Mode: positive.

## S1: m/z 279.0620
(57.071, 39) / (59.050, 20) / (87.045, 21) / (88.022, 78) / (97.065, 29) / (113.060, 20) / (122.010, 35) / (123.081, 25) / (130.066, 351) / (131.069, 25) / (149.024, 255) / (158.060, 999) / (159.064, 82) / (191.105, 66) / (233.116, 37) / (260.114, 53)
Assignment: Candidate ion formulas, none certain: C12H11N2O6+, score 0.62; C13H15N2OS2+, score 0.21. If right, neutral C12H10N2O6, [M+H]+. If C12H11N2O6+: peaks explained: 158.060 C10H8NO+, 149.024 C8H5O3+, 130.066 C9H8N+. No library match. RT 624 s.

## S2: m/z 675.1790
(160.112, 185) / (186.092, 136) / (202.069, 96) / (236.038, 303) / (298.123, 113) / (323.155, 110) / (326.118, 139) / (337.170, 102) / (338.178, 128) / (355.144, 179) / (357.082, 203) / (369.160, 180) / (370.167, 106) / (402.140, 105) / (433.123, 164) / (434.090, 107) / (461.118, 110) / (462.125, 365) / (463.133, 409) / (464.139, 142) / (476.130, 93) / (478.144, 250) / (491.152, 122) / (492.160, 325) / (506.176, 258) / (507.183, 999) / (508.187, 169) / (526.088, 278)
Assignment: Fragments with one fitting formula: 160.112 C11H14N+. No confident formula. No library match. RT 625 s.

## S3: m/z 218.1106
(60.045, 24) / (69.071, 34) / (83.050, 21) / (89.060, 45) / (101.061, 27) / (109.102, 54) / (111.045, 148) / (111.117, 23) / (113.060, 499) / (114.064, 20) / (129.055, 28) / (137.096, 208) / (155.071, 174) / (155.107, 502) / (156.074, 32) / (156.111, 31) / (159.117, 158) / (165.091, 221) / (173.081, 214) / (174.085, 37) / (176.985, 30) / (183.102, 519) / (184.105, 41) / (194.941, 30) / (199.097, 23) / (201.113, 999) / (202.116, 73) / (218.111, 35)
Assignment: Tentative composition C10H17O5+. The selected precursor is its M+1 isotope peak. RT 625 s.

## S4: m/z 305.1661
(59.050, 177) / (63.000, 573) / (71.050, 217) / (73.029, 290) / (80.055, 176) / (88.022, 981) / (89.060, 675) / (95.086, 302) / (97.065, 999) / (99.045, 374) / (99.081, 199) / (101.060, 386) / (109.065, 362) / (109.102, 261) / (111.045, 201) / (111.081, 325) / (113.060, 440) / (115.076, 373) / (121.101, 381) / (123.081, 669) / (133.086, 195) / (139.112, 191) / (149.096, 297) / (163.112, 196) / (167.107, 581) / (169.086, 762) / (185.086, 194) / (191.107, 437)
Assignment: Fragments with one fitting formula: 123.081 C8H11O+, 121.101 C9H13+, 111.081 C7H11O+, 109.102 C8H13+, 109.065 C7H9O+, 101.060 C5H9O2+, 99.081 C6H11O+, 99.045 C5H7O2+, 97.065 C6H9O+, 95.086 C7H11+, 89.060 C4H9O2+, 73.029 C3H5O2+, 71.050 C4H7O+, 59.050 C3H7O+. Commonly read as 89.060 (polyethylene glycol unit), though other structures fit. No confident formula. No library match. RT 624 s.

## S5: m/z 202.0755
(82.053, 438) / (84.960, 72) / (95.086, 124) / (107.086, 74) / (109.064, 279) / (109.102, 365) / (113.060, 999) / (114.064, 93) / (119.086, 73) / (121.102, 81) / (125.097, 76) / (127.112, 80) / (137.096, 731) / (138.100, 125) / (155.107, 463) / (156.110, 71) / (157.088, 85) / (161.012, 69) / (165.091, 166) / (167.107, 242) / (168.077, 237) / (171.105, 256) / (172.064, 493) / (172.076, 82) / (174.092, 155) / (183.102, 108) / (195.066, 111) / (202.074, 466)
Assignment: Fragments with one fitting formula: 125.097 C8H13O+, 95.086 C7H11+. No confident formula. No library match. RT 624 s.

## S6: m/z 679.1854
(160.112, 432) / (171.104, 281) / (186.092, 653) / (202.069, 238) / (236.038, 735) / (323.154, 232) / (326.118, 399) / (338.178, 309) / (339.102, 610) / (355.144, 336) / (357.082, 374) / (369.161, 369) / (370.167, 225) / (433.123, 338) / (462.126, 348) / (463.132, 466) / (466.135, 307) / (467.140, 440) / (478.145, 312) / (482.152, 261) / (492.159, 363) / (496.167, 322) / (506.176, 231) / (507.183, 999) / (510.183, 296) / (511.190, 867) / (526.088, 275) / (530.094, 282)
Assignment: Fragments with one fitting formula: 160.112 C11H14N+. No confident formula. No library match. RT 627 s.

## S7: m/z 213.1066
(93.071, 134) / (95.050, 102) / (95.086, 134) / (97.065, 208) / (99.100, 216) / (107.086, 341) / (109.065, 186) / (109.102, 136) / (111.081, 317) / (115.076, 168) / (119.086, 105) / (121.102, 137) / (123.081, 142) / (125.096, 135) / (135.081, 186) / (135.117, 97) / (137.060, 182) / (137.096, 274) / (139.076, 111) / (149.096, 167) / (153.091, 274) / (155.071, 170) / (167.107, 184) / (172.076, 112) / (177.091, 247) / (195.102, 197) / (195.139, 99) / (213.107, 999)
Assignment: Fragments with one fitting formula: 135.117 C10H15+, 125.096 C8H13O+, 123.081 C8H11O+, 121.102 C9H13+, 119.086 C9H11+, 111.081 C7H11O+, 109.102 C8H13+, 109.065 C7H9O+, 107.086 C8H11+, 97.065 C6H9O+, 95.086 C7H11+, 95.050 C6H7O+, 93.071 C7H9+. Candidate ion formulas, none certain: C10H17N2OS+, score 0.09. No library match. RT 625 s.

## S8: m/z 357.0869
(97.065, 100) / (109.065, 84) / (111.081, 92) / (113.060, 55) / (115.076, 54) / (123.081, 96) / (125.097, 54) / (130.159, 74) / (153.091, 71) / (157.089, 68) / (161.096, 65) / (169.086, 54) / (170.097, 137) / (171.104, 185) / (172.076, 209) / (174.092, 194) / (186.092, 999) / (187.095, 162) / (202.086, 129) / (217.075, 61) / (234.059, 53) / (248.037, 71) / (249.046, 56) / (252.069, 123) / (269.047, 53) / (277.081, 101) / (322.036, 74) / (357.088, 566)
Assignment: Fragments with one fitting formula: 130.159 C8H20N+, 125.097 C8H13O+, 123.081 C8H11O+, 115.076 C6H11O2+, 113.060 C6H9O2+, 111.081 C7H11O+, 109.065 C7H9O+, 97.065 C6H9O+. Candidate ion formulas, none certain: C13H17N4O6S+, score 0.46. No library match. RT 624 s.

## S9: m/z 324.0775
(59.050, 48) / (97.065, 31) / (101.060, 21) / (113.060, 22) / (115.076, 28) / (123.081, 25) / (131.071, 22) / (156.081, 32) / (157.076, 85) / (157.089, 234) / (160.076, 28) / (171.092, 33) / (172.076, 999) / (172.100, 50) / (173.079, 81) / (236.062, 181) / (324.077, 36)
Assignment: Fragments with one fitting formula: 157.076 C10H9N2+. Candidate ion formulas, none certain: C12H14N5O4S+, score 0.09. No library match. RT 625 s.

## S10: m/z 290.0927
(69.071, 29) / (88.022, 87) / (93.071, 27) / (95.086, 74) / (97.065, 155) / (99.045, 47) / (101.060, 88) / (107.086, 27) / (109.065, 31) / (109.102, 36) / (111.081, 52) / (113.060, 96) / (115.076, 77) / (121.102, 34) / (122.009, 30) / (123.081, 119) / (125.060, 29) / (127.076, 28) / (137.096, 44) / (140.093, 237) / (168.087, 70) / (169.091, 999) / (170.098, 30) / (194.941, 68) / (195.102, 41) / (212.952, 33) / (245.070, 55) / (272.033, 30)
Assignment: Fragments with one fitting formula: 123.081 C8H11O+, 111.081 C7H11O+, 101.060 C5H9O2+, 97.065 C6H9O+, 95.086 C7H11+. No confident formula. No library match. RT 626 s.

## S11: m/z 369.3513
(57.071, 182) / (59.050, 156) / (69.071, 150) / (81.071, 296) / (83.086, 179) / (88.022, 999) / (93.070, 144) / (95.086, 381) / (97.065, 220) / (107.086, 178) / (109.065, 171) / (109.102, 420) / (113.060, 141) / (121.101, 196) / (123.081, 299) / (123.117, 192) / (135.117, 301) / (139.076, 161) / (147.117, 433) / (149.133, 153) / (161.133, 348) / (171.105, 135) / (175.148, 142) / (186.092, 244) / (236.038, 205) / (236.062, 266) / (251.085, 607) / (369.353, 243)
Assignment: Tentative composition C27H45+. Class: Steroids and steroid derivatives. RT 625 s.
Peak formulas, by exact mass: 369.353 precursor; 175.148 C13H19+ loss of C14H26; 161.133 C12H17+; 149.133 C11H17+; 147.117 C11H15+; 135.117 C10H15+; 123.117 C9H15+; 121.101 C9H13+; 109.102 C8H13+; 107.086 C8H11+; 95.086 C7H11+; 93.070 C7H9+; 83.086 C6H11+; 81.071 C6H9+; 69.071 C5H9+; 57.071 C4H9+
Candidates, with the chance of each: Cholesterol, CC(C)CCCC(C)C1CCC2C3CC=C4CC(O)CCC4(C)C3CCC12C as [M+H-H2O]+ 6%; 9,10-seco-5,7,10(19)-cholestatriene, C=C1CCCCC1=CC=C1CCCC2(C)C1CCC2C(C)CCCC(C)C as [M+H]+ 3%; Cholesta-3,5-diene, CC(C)CCCC(C)C1CCC2C3CC=C4C=CCCC4(C)C3CCC12C as [M+H]+ 3%; other 88%

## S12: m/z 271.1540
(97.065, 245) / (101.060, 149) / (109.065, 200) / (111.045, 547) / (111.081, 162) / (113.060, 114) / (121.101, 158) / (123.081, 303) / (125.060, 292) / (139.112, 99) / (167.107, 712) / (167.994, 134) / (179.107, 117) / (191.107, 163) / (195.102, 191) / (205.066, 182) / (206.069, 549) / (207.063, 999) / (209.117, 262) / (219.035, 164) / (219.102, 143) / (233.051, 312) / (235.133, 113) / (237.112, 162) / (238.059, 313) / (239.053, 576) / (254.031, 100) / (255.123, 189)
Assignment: Composition C14H23O5+; not identified further. Another ion of the same compound would help confirm this. RT 624 s.
Peak formulas, by exact mass: 235.133 C14H19O3+ loss of 2 H2O; 209.117 C12H17O3+ loss of C2H6O2; 195.102 C11H15O3+ loss of C3H8O2; 191.107 C12H15O2+ loss of C2H8O3; 179.107 C11H15O2+ loss of C3H8O3; 167.107 C10H15O2+ loss of C4H8O3; 139.112 C9H15O+ loss of C5H8O4; 125.060 C7H9O2+ loss of C7H14O3; 123.081 C8H11O+ loss of C6H12O4; 121.101 C9H13+ loss of C5H10O5; 113.060 C6H9O2+ loss of C8H14O3; 111.081 C7H11O+ loss of C7H12O4; 111.045 C6H7O2+ loss of C8H16O3; 109.065 C7H9O+ loss of C7H14O4; 101.060 C5H9O2+ loss of C9H14O3; 97.065 C6H9O+ loss of C8H14O4

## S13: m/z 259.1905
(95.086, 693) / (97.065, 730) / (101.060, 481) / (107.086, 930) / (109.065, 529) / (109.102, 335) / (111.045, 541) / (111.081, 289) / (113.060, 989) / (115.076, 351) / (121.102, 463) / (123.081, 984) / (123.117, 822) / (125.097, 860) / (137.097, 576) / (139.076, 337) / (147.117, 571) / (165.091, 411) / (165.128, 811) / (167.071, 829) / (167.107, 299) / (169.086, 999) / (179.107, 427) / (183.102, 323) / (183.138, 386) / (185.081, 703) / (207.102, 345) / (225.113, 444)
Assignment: Tentative composition C14H27O4+. RT 626 s.
Peak formulas, by exact mass: 183.138 C11H19O2+ loss of C3H8O2; 179.107 C11H15O2+ loss of C3H12O2; 165.128 C11H17O+ loss of C3H10O3; 147.117 C11H15+ loss of C3H12O4; 139.076 C8H11O2+ loss of C6H16O2; 137.097 C9H13O+ loss of C5H14O3; 125.097 C8H13O+ loss of C6H14O3; 123.117 C9H15+ loss of C5H12O4; 123.081 C8H11O+ loss of C6H16O3; 121.102 C9H13+ loss of C5H14O4; 115.076 C6H11O2+ loss of C8H16O2; 113.060 C6H9O2+ loss of C8H18O2; 111.081 C7H11O+ loss of C7H16O3; 111.045 C6H7O2+ loss of C8H20O2; 109.102 C8H13+ loss of C6H14O4; 109.065 C7H9O+ loss of C7H18O3; 107.086 C8H11+ loss of C6H16O4; 101.060 C5H9O2+ loss of C9H18O2; 97.065 C6H9O+ loss of C8H18O3; 95.086 C7H11+ loss of C7H16O4

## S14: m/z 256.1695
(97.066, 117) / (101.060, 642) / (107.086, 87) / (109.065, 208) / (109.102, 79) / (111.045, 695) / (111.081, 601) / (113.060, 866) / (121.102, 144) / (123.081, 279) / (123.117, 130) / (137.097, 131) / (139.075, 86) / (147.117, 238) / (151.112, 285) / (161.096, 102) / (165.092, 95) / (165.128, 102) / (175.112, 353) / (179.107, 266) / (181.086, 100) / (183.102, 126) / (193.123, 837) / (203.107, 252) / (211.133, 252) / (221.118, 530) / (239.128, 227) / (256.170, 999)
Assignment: Fragments with one fitting formula: 147.117 C11H15+, 137.097 C9H13O+, 123.117 C9H15+, 123.081 C8H11O+, 121.102 C9H13+, 111.081 C7H11O+, 109.102 C8H13+, 109.065 C7H9O+, 107.086 C8H11+, 97.066 C6H9O+. No confident formula. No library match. RT 624 s.

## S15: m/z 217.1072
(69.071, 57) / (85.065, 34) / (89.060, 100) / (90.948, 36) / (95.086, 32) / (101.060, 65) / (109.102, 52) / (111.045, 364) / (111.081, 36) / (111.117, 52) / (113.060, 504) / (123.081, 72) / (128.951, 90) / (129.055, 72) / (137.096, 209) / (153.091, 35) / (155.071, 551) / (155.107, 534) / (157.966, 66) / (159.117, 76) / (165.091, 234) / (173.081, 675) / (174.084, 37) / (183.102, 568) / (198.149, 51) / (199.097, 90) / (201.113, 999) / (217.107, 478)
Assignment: Tentative composition C10H17O5+. RT 624 s.
Peak formulas, by exact mass: 217.107 precursor; 199.097 C10H15O4+ loss of H2O; 173.081 C8H13O4+ loss of C2H4O; 155.107 C9H15O2+ loss of CH2O3; 155.071 C8H11O3+ loss of C2H6O2; 137.096 C9H13O+ loss of CH4O4; 129.055 C6H9O3+ loss of C4H8O2; 123.081 C8H11O+ loss of C2H6O4; 113.060 C6H9O2+ loss of C4H8O3; 111.117 C8H15+ loss of C2H2O5; 111.045 C6H7O2+ loss of C4H10O3; 109.102 C8H13+ loss of C2H4O5; 101.060 C5H9O2+ loss of C5H8O3; 89.060 C4H9O2+ loss of C6H8O3; 69.071 C5H9+ loss of C5H8O5

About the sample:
Source given for the study: environmental samples
Study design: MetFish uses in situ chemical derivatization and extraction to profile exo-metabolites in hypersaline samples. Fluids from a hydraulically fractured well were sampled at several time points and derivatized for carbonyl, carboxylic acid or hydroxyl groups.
Method: amino acid targeted analysis
Material: fracking fluid
Study: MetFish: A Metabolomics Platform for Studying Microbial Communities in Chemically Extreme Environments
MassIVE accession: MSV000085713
